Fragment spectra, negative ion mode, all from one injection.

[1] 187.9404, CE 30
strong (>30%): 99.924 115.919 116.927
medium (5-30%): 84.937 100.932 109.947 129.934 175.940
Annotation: Likely inorganic or metal-containing ion. Confidence 0.80. Elutes at 5.0 min.

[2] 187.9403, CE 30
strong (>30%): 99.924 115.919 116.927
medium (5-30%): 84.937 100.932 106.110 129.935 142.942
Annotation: Likely inorganic or metal-containing ion. Confidence 0.80. Elutes at 5.1 min.

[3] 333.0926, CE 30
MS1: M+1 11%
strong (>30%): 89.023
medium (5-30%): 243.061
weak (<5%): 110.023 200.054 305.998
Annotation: Likely formula C12H18N2O9 ([M-H]-, ion C12H17N2O9-). Confidence 0.82. Elutes at 5.1 min.
Peaks:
89.023: C3H5O3-
243.061: C9H11N2O6- loss of C3H6O3

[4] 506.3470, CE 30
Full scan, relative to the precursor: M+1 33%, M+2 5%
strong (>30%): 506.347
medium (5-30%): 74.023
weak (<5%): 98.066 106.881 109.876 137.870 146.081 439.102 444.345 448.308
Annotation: Likely formula C29H49NO6 ([M-H]-, ion C29H48NO6-). Class: Steroids and steroid derivatives. Confidence 0.72. Elutes at 5.1 min.
Peaks:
74.023: C2H4NO2-
146.081: C6H12NO3-
444.345: C28H46NO3- loss of CH2O3
506.347: C29H48NO6- (precursor)

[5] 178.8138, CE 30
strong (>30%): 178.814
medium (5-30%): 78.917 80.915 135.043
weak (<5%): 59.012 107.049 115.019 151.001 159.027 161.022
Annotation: Likely inorganic or metal-containing ion. Confidence 0.80. Elutes at 4.7 min.

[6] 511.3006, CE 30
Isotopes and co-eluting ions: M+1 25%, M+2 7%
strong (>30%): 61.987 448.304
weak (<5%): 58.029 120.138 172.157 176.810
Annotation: Formula candidates: C26H43N2O8-, score 0.19. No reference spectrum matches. Elutes at 4.9 min.

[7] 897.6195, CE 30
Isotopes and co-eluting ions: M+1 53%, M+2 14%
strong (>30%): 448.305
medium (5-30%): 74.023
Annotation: Tentative composition C52H85N2O10-. Confidence 0.76. Elutes at 4.8 min.
Peaks:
74.023: C2H4NO2-

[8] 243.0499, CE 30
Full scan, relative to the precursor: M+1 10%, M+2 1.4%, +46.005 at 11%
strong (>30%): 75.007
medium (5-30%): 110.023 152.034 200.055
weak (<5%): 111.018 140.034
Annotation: Small ions: 75.007 C2H3O3-. Formula candidates: C11H7N4O3-, score 0.10. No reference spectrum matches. Elutes at 5.2 min.

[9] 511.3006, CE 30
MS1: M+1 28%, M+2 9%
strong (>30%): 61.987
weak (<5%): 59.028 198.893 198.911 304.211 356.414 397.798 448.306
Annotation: Formula candidates: C26H43N2O8-, score 0.19. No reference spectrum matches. Elutes at 4.7 min.

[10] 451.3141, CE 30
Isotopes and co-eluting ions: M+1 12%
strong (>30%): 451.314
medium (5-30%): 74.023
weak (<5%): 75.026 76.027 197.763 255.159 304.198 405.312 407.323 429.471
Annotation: Small ions: 74.023 C2H4NO2-. Formula candidates: C25H43N2O5-, score 0.36. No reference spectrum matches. Elutes at 5.0 min.

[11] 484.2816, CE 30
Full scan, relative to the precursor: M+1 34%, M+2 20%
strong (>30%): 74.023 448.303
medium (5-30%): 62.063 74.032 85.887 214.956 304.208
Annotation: [M+Cl]- of C26H43NO5; probably Glycoursodeoxycholic acid, CC(CCC(=O)NCC(=O)O)C1CCC2C3C(O)CC4CC(O)CCC4(C)C3CCC12C or a near isomer. Confidence 0.75. Elutes at 4.8 min.
Structure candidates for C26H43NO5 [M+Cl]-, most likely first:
Glycoursodeoxycholic acid, CC(CCC(=O)NCC(=O)O)C1CCC2C3C(O)CC4CC(O)CCC4(C)C3CCC12C 26%
Glycohyodeoxycholic acid, CC(CCC(=O)NCC(=O)O)C1CCC2C3CC(O)C4CC(O)CCC4(C)C3CCC12C 9%
glycodeoxycholic acid, CC(CCC(=O)NCC(=O)O)C1CCC2C3CCC4CC(O)CCC4(C)C3CC(O)C12C 9%
other 56%
Peaks:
74.023: C2H4NO2-
304.208: C15H30NO5- loss of C11H13Cl
448.303: C26H42NO5- loss of HCl

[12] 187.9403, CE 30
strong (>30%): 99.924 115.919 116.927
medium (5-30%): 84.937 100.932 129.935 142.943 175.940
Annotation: Likely inorganic or metal-containing ion. Confidence 0.80. Elutes at 4.9 min.

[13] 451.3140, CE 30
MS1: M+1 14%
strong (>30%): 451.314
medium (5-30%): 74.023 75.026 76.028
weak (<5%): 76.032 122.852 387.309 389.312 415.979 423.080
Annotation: Small ions: 74.023 C2H4NO2-. Formula candidates: C25H43N2O5-, score 0.12. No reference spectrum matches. Elutes at 4.7 min.

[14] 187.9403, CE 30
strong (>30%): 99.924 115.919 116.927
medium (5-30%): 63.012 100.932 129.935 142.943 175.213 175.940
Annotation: Likely inorganic or metal-containing ion. Confidence 0.80. Elutes at 4.9 min.

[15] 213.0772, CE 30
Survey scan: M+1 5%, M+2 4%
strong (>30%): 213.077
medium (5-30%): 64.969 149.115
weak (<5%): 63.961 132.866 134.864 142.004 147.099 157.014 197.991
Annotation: Losses from the precursor: C4H8 to 157.014. Formula: undetermined. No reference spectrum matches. Elutes at 4.7 min.

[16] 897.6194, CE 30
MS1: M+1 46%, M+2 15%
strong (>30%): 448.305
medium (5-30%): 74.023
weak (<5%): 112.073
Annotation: Tentative composition C52H85N2O10-. Confidence 0.76. Elutes at 4.7 min.
Peaks:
74.023: C2H4NO2-

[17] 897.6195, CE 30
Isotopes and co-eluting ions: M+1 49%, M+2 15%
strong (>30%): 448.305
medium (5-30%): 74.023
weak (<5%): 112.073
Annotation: Tentative composition C52H85N2O10-. Confidence 0.76. Elutes at 4.9 min.
Peaks:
74.023: C2H4NO2-

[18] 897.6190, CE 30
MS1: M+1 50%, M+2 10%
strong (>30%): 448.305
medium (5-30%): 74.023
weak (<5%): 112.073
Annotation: Tentative composition C52H85N2O10-. Confidence 0.76. Elutes at 5.0 min.
Peaks:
74.023: C2H4NO2-
448.305: C26H42NO5-

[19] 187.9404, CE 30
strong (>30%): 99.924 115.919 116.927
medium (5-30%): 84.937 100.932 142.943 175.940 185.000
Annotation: Likely inorganic or metal-containing ion. Confidence 0.80. Elutes at 4.8 min.

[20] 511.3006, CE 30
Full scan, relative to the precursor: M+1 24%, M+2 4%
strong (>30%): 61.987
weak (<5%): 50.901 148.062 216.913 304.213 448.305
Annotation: Formula candidates: C26H43N2O8-, score 0.19. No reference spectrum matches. Elutes at 4.8 min.

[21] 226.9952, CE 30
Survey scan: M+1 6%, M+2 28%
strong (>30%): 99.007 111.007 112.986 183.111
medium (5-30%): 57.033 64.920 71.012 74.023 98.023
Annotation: Tentative composition C6H8ClO7-. Confidence 0.60. Elutes at 5.1 min.
Structure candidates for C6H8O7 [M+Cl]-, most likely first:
O=C1OC(C(O)CO)C2(O)OC12O 8%
5-[(1S)-1,2-dihydroxyethyl]-3,3-dihydroxyoxolane-2,4-dione, O=C1OC(C(O)CO)C(=O)C1(O)O 7%
5-[(1S)-1,2-dihydroxyethyl]-3,4,5-trihydroxyfuran-2-one, O=C1OC(O)(C(O)CO)C(O)=C1O 6%
O=C1OC(C(O)CO)C(O)=C1OO 6%
O=C1OC(C(O)CO)C(O)(O)C1=O (in silico) 5%
other 68%
Peaks:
57.033: C3H5O- loss of C3H3ClO6
71.012: C3H3O2- loss of C3H5ClO5
99.007: C4H3O3- loss of C2H5ClO4
111.007: C5H3O3- loss of CH5ClO4
112.986: C4HO4- loss of C2H7ClO3

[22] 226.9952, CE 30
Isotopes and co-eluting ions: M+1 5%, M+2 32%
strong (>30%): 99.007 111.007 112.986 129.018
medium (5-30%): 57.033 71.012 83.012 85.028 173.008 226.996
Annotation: Likely formula C6H9ClO7 ([M-H]-, ion C6H8ClO7-). Confidence 0.81. Elutes at 4.7 min.
Structure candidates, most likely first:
O=C1OC(C(O)CO)C2(O)OC12O as [M+Cl]- 8%
5-[(1S)-1,2-dihydroxyethyl]-4-hydroperoxyoxolane-2,3-dione, O=C1OC(C(O)CO)C(OO)C1=O as [M+Cl]- 7%
5-[(1S)-1,2-dihydroxyethyl]-3,3-dihydroxyoxolane-2,4-dione, O=C1OC(C(O)CO)C(=O)C1(O)O as [M+Cl]- 6%
O=C(O)C(O)C(O)C(Cl)C(O)C(=O)O as [M-H]- (in silico) 4%
other 75%
Peaks:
57.033: C3H5O- loss of C3H3ClO6
71.012: C3H3O2- loss of C3H5ClO5
83.012: C4H3O2- loss of C2H5ClO5
85.028: C4H5O2- loss of C2H3ClO5
99.007: C4H3O3- loss of C2H5ClO4
111.007: C5H3O3- loss of CH5ClO4
112.986: C4HO4- loss of C2H7ClO3
129.018: C5H5O4- loss of CH3ClO3
173.008: C6H5O6- loss of H3ClO
226.996: C6H8ClO7- (precursor)

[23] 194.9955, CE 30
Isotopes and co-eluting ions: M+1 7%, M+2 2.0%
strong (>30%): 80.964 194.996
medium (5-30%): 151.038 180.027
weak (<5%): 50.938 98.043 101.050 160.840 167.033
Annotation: Tentative composition C5H7O6S-. A better scan would help confirm this. Confidence 0.86. Elutes at 5.1 min.
Peaks:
80.964: HO3S- loss of C5H6O3
194.996: C5H7O6S- (precursor)

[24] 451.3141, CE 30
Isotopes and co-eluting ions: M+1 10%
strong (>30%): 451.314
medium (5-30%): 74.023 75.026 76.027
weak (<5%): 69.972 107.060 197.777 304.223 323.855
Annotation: Small ions: 74.023 C2H4NO2-. Formula candidates: C25H43N2O5-, score 0.12. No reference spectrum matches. Elutes at 4.9 min.

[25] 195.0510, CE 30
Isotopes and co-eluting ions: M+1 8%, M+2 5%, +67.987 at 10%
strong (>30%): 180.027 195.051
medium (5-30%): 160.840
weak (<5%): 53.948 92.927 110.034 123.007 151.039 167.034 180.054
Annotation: [M-H]- of C7H8N4O3; best candidate, uncertain: 1,7-dimethyluric acid, Cn1c(=O)[nH]c2[nH]c(=O)n(C)c2c1=O. Class: Imidazopyrimidines. Confidence 0.57. Elutes at 4.7 min.
Structure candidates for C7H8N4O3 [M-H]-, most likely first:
1,7-dimethyluric acid, Cn1c(=O)[nH]c2[nH]c(=O)n(C)c2c1=O 57%
6,8-dihydroxy-3,7-dimethylpurin-2-one, Cn1c(=O)[nH]c(=O)c2c1[nH]c(=O)n2C 7%
1,3-dimethyluric acid, Cn1c(=O)c2[nH]c(=O)[nH]c2n(C)c1=O 5%
other 31%

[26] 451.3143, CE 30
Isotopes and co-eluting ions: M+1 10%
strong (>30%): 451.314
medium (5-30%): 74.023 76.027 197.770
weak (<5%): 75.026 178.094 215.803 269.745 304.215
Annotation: Small ions: 74.023 C2H4NO2-. Formula candidates: C25H43N2O5-, score 0.08. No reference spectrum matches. Elutes at 4.8 min.

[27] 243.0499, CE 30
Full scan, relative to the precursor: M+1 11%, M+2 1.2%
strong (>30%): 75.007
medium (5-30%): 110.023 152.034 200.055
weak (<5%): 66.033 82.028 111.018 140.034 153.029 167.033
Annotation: Small ions: 75.007 C2H3O3-. Formula candidates: C11H7N4O3-, score 0.13. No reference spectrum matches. Elutes at 5.1 min.

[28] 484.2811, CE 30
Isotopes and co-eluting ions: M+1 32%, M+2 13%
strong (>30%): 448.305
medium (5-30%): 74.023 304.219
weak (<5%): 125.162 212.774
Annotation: [M+Cl]- of C26H43NO5; probably Glycoursodeoxycholic acid, CC(CCC(=O)NCC(=O)O)C1CCC2C3C(O)CC4CC(O)CCC4(C)C3CCC12C or a near isomer. Confidence 0.77. Elutes at 4.9 min.
Structure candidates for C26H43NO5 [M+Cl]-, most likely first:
Glycoursodeoxycholic acid, CC(CCC(=O)NCC(=O)O)C1CCC2C3C(O)CC4CC(O)CCC4(C)C3CCC12C 26%
Glycohyodeoxycholic acid, CC(CCC(=O)NCC(=O)O)C1CCC2C3CC(O)C4CC(O)CCC4(C)C3CCC12C 9%
glycodeoxycholic acid, CC(CCC(=O)NCC(=O)O)C1CCC2C3CCC4CC(O)CCC4(C)C3CC(O)C12C 9%
other 56%
Peaks:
74.023: C2H4NO2-
448.305: C26H42NO5- loss of HCl

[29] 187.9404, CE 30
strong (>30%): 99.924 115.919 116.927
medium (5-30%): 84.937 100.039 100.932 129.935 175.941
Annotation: Likely inorganic or metal-containing ion. Confidence 0.80. Elutes at 5.0 min.

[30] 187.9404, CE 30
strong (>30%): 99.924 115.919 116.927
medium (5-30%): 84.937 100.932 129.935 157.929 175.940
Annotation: Likely inorganic or metal-containing ion. Confidence 0.80. Elutes at 4.7 min.

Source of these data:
Organism or sample type: Homo sapiens
Mass spectrometer: Thermo Q Exactive Plus Orbitrap
Study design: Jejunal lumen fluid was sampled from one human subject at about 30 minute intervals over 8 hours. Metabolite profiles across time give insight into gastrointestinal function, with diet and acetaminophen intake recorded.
Material: jejunum lumen supernatant
Time: time point 8
Method: HILIC, negative mode
Run details: factor: Time point 8
Data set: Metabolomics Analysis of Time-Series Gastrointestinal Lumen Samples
